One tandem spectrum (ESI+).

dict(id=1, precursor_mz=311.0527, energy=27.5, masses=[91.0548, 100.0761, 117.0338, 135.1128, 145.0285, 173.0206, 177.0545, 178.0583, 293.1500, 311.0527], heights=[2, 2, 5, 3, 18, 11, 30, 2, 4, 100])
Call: Tentative formulas, best first: C15H12NaO6+, score 0.24. Fragments with one fitting formula: 100.0761 C5H10NO+, 91.0548 C7H7+.

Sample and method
Source given for the study: Sagittaria trifolia
Acquired on: Q Exactive
Study: Reference metabolome of Sagittaria trifolia, several tissues, redundant spectra removed
